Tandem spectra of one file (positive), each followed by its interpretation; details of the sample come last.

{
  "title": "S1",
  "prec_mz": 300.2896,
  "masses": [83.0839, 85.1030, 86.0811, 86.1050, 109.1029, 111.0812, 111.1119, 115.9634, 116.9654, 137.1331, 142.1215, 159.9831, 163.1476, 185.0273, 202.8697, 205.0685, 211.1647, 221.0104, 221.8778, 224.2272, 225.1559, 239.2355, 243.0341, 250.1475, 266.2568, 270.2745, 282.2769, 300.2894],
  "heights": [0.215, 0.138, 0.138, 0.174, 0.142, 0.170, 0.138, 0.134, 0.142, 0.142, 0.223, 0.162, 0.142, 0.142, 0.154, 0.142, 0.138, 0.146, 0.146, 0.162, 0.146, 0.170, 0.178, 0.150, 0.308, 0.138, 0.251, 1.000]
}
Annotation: The ion is C18H38NO2+. Some main peaks are unassigned, so the spectrum may be mixed. Eluted at 6.7 min.

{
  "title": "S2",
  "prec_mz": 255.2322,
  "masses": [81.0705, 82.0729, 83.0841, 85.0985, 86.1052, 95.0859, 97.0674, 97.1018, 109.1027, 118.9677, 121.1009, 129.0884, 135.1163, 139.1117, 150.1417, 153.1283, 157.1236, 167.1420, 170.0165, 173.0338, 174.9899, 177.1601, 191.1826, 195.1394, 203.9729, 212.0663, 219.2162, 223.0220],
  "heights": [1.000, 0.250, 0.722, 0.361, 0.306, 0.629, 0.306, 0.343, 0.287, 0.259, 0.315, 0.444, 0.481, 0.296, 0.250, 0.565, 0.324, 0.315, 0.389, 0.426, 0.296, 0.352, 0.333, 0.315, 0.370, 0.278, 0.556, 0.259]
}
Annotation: The ion is C16H31O2+. Some main peaks are unassigned, so the spectrum may be mixed. Eluted at 6.7 min.

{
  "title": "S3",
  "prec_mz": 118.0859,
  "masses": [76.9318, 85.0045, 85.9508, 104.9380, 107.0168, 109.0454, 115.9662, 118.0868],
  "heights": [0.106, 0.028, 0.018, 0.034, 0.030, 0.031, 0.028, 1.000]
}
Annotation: The ion is C5H12NO2+. A better scan would help confirm this. Eluted at 6.7 min.

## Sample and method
Sample origin: Homo sapiens
Instrument: maXis
Preparation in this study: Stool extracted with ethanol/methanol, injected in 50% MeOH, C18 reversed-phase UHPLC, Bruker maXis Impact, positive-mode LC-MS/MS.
Material: stool
Extract: ethanol extraction
Recent antibiotic use: <1 month
Study: CMI - UVA Fecal Metabolomics 10.11.2018
Tags: CMI, GNPS, Fecal, Metabolomics
